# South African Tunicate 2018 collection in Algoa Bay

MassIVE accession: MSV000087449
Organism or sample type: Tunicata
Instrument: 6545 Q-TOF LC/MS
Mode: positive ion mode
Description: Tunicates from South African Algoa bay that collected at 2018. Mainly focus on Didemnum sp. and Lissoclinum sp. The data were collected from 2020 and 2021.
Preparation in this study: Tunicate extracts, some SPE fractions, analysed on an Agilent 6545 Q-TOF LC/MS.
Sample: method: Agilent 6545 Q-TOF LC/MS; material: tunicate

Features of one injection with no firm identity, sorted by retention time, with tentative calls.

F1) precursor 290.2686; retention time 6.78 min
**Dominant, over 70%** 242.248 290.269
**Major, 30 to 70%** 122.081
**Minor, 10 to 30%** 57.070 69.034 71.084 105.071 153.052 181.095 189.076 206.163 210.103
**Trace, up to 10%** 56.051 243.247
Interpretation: Ion formula probably C16H36NO3+.
Assigned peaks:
- 290.269: precursor
- 242.248: C15H32NO+ (loss of CH4O2)
- 122.081: C4H12NO3+
- 69.034: C4H5O+
- 57.070: C4H9+
Chance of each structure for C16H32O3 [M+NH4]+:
- hydroxyhexadecanoate, CCCCCCCCCCCCCCC(O)C(=O)O 0.12
- something else 0.88

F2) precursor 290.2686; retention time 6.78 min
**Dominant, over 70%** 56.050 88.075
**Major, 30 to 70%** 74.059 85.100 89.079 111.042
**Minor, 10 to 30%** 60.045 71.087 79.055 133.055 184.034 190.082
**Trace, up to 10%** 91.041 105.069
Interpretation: Ion formula probably C16H36NO3+.

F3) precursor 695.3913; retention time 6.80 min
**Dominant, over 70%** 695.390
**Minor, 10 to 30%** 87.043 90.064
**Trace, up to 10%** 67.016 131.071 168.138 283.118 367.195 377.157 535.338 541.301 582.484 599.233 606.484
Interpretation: Ion formula probably C39H60KO8+. This ion alone may not settle the call.

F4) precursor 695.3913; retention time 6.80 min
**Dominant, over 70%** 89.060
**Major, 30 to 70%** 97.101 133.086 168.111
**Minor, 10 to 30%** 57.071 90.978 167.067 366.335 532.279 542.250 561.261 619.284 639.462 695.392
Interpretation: Ion formula probably C39H60KO8+. This ion alone may not settle the call.
Assigned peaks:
- 695.392: precursor
- 532.279: C28H45KO7+•
- 97.101: C7H13+

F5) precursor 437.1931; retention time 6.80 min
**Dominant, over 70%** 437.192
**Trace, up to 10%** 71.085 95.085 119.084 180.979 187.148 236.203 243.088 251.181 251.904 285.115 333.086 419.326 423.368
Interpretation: C24H30NaO6+; most likely C24H30O6 as [M+Na]+. No structure assigned.

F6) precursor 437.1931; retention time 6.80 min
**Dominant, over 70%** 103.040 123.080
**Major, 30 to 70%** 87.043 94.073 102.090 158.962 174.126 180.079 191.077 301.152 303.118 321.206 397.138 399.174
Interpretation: Ion formula probably C24H30NaO6+. This scan alone may not settle the call.

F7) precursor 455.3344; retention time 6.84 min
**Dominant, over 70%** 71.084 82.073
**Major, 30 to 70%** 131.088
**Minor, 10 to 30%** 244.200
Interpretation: Ion formula probably C24H48NaO6+. This scan alone may not settle the call. Much of the strong signal is not assigned to this ion.

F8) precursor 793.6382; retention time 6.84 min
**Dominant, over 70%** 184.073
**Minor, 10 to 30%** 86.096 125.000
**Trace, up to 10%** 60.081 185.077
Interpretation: C43H90N2O8P+; most likely C43H86NO8P as [M+NH4]+. No structure assigned.
Assigned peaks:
- 184.073: C5H15NO4P+
- 125.000: C2H6O4P+
- 86.096: C5H12N+
- 60.081: C3H10N+

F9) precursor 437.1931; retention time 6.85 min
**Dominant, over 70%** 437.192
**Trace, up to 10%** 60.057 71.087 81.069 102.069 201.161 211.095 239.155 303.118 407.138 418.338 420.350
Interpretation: Ion formula probably C24H30NaO6+. This scan alone may not settle the call.

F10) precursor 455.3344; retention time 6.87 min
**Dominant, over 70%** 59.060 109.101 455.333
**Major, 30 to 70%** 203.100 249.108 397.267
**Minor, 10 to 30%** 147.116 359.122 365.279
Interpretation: Ion formula probably C24H48NaO6+. This scan alone may not settle the call.

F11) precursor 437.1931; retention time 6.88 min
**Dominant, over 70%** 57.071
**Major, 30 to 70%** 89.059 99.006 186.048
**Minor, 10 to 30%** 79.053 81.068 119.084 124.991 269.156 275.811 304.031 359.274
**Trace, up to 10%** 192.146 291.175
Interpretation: Ion formula probably C24H30NaO6+. This scan alone may not settle the call.

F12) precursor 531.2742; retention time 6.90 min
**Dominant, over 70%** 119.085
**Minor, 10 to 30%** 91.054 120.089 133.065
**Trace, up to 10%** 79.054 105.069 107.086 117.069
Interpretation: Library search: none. Formula: undetermined. By mass alone: 119.085 C9H11+, 117.069 C9H9+, 91.054 C7H7+, 79.054 C6H7+. Possible markers: 91.054 (benzyl or tropylium).

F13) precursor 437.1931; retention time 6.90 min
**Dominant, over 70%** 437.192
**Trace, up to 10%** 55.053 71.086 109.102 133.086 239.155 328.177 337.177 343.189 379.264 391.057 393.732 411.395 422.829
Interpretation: Ion formula probably C24H30NaO6+. This scan alone may not settle the call.

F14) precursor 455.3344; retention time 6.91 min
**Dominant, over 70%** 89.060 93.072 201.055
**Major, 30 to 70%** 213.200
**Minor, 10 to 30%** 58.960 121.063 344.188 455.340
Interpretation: Ion formula probably C24H48NaO6+. This scan alone may not settle the call.

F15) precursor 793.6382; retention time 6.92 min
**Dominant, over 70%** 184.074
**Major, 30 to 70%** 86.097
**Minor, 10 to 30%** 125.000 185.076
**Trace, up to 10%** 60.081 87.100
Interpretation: C43H90N2O8P+; most likely C43H86NO8P as [M+NH4]+. No structure assigned. Likely class: Glycerophospholipids.
Assigned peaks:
- 184.074: C5H15NO4P+
- 125.000: C2H6O4P+
- 86.097: C5H12N+
- 60.081: C3H10N+

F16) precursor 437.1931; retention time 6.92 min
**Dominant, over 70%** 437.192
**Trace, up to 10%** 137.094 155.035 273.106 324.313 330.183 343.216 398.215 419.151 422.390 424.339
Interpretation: Ion formula probably C24H30NaO6+. This scan alone may not settle the call.

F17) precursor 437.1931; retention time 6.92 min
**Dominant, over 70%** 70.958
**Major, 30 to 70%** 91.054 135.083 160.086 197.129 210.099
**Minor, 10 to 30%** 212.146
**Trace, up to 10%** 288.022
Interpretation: Ion formula probably C24H30NaO6+. This scan alone may not settle the call.

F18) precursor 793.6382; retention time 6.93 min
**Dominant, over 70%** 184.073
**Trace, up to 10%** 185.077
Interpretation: C43H90N2O8P+; most likely C43H86NO8P as [M+NH4]+. No structure assigned. This scan alone may not settle the call.
Assigned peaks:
- 184.073: C5H15NO4P+

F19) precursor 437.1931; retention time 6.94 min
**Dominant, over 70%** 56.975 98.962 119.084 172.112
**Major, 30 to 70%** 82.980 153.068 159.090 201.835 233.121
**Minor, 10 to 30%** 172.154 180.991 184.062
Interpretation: Ion formula probably C24H30NaO6+. This scan alone may not settle the call. Much of the strong signal is not assigned to this ion.

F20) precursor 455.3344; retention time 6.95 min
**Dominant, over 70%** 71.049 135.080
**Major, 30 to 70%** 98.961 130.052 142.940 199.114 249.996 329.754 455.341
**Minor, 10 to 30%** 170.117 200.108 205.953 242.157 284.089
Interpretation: Ion formula probably C24H48NaO6+. This scan alone may not settle the call. Much of the strong signal is not assigned to this ion.

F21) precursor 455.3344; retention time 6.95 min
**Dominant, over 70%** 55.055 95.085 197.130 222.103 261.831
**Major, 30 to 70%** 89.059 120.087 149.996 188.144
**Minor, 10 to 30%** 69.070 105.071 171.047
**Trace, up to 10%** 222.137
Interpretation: Ion formula probably C24H48NaO6+. This scan alone may not settle the call.
Assigned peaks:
- 105.071: C8H9+
- 95.085: C7H11+
- 69.070: C5H9+
- 55.055: C4H7+
Chance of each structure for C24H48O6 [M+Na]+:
- 3-(2,3-Dihydroxypropoxy)-2-hydroxypropyl stearate, CCCCCCCCCCCCCCCCCC(=O)OCC(O)COCC(O)CO 0.13
- 2-(hydroxymethyl)-6-(16-methylheptadecoxy)oxane-3,4,5-triol, CC(C)CCCCCCCCCCCCCCCOC1OC(CO)C(O)C(O)C1O 0.05
- something else 0.82

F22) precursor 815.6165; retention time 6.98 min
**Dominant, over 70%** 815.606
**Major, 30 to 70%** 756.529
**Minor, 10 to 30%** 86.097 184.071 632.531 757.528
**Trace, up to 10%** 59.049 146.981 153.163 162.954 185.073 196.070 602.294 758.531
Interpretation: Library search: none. Formula: undetermined. By mass alone: 86.097 C5H12N+, 59.049 C3H7O+.

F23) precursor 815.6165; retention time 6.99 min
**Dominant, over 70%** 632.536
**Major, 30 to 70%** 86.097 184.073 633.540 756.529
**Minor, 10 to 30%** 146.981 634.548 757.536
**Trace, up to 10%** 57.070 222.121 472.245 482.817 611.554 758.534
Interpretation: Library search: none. Formula: undetermined. By mass alone: 86.097 C5H12N+, 57.070 C4H9+.

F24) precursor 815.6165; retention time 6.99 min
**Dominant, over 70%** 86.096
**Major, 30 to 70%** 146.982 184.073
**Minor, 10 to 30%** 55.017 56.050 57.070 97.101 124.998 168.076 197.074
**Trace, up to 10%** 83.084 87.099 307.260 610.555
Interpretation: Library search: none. Formula: undetermined. By mass alone: 168.076 C7H10N3O2+, 97.101 C7H13+, 86.096 C5H12N+, 57.070 C4H9+, 56.050 C3H6N+, 55.017 C3H3O+.

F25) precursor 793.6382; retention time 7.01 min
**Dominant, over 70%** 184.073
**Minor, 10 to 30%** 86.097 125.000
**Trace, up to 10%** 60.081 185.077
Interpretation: C43H90N2O8P+; most likely C43H86NO8P as [M+NH4]+. No structure assigned.
Assigned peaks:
- 184.073: C5H15NO4P+
- 125.000: C2H6O4P+
- 86.097: C5H12N+
- 60.081: C3H10N+

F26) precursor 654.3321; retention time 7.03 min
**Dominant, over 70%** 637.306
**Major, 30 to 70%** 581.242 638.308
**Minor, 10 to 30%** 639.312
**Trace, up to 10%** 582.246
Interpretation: C33H54NO8P2+; most likely C33H50O8P2 as [M+NH4]+. No structure assigned. This scan alone may not settle the call.
Assigned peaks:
- 637.306: C33H51O8P2+ (loss of NH3)
- 581.242: C29H43O8P2+ (loss of C4H11N)
Chance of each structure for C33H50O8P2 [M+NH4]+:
- CC(C)(C)c1ccc(OP2(=O)OCC3(CO2)COP(=O)(Oc2ccc(C(C)(C)C)cc2C(C)(C)C)OC3)c(C(C)(C)C)c1 0.29
- something else 0.71

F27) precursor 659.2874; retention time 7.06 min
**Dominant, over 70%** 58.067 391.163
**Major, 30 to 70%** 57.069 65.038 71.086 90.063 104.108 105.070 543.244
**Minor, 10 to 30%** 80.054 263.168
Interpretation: C33H50NaO8P2+; most likely C33H50O8P2 as [M+Na]+. No structure assigned. This ion alone may not settle the call.
Assigned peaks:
- 543.244: C30H41O5P2+
- 105.070: C8H9+
- 71.086: C5H11+
- 65.038: C5H5+
- 57.069: C4H9+

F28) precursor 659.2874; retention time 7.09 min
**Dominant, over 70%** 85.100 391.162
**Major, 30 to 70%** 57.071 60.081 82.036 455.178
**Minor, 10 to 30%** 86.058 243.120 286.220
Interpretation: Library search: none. Formula: undetermined. By mass alone: 60.081 C3H10N+, 57.071 C4H9+.

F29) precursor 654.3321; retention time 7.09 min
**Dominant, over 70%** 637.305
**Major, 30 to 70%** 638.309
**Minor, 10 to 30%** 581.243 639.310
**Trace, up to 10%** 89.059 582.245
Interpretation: C33H54NO8P2+; most likely C33H50O8P2 as [M+NH4]+. No structure assigned. This scan alone may not settle the call.
Assigned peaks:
- 637.305: C33H51O8P2+ (loss of NH3)
- 581.243: C29H43O8P2+ (loss of C4H11N)
Chance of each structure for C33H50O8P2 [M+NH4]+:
- CC(C)(C)c1ccc(OP2(=O)OCC3(CO2)COP(=O)(Oc2ccc(C(C)(C)C)cc2C(C)(C)C)OC3)c(C(C)(C)C)c1 0.29
- something else 0.71
